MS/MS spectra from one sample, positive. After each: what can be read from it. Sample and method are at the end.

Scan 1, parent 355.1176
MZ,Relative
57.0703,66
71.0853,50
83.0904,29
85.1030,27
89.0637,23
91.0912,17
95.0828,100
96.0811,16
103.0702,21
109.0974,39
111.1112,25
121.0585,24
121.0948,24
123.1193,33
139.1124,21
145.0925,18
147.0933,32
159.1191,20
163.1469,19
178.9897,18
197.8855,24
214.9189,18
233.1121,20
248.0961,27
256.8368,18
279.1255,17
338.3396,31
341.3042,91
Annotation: Low-mass fragments fit 163.1469 C12H19+, 96.0811 C6H10N+, 71.0853 C5H11+, 57.0703 C4H9+. tR 734 s.

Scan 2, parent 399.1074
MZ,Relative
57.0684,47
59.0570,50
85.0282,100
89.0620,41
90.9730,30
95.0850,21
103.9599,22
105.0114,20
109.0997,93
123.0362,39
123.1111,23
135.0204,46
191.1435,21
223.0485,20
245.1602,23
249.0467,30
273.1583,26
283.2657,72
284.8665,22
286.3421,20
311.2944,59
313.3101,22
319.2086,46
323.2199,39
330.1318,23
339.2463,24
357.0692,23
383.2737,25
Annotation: Low-mass fragments fit 95.0850 C7H11+, 85.0282 C4H5O2+. tR 744 s.

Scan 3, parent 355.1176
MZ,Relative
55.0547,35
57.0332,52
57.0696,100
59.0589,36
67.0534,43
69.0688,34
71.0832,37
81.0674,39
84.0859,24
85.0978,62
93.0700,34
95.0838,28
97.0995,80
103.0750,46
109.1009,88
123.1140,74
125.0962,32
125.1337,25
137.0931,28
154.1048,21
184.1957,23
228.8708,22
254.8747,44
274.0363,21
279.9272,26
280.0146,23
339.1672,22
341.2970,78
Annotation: Ion formula probably C20H19O6+. Some main peaks are unassigned, so the spectrum may be mixed. tR 748 s.

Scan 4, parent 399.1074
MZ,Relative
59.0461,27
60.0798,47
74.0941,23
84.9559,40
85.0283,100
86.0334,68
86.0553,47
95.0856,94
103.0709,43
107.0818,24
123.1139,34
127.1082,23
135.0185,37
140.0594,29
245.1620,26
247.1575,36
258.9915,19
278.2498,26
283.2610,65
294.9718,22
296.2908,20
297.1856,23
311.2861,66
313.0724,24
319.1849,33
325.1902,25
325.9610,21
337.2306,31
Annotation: Ion formula probably C21H19O8+. Some main peaks are unassigned, so the spectrum may be mixed. tR 751 s.

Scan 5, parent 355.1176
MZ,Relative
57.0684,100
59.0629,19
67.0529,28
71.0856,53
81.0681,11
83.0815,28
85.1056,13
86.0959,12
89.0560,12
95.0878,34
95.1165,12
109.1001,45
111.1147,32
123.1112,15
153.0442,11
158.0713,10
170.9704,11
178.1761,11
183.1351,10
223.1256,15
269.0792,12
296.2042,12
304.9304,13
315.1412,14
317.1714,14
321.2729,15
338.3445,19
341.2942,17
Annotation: Low-mass fragments fit 109.1001 C8H13+, 86.0959 C5H12N+, 71.0856 C5H11+. tR 745 s.

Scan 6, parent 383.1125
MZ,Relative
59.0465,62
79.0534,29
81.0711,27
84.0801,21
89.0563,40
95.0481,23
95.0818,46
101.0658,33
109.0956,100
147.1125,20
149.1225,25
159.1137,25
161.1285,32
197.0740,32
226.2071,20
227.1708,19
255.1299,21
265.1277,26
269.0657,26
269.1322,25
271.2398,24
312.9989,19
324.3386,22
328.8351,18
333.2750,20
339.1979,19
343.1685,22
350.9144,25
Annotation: Low-mass fragments fit 84.0801 C5H10N+, 79.0534 C6H7+. tR 743 s.

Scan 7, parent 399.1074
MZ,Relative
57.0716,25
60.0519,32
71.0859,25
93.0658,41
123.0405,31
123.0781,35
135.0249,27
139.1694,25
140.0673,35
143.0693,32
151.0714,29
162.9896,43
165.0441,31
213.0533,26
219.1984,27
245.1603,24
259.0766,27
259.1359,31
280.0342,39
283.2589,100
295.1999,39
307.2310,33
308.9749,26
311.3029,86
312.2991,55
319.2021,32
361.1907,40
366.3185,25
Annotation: Low-mass fragments fit 71.0859 C5H11+. tR 740 s.

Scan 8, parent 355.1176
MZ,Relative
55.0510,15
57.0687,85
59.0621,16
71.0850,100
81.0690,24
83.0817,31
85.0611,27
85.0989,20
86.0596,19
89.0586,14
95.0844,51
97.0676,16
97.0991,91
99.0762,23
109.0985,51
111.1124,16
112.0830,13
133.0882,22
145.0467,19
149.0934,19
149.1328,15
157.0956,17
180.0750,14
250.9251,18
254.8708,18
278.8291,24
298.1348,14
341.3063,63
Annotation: Low-mass fragments fit 149.1328 C11H17+, 89.0586 C4H9O2+, 86.0596 C4H8NO+, 81.0690 C6H9+, 71.0850 C5H11+, 57.0687 C4H9+. tR 737 s.

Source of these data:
Source: Homo sapiens
Mass spectrometer: 6520 Quadrupole Time-of-Flight LC/MS
Preparation in this study: Curcumin incubated with human liver microsomes in vitro; analysed by LC-QTOF MS on an Agilent 6520.
Study design: In vitro metabolism of curcumin by human liver microsomes, analysed by LC-MS to detect curcumin metabolites.
Treatment: curcumin
Material: human liver microsomes
Setting: in vitro incubation
Title: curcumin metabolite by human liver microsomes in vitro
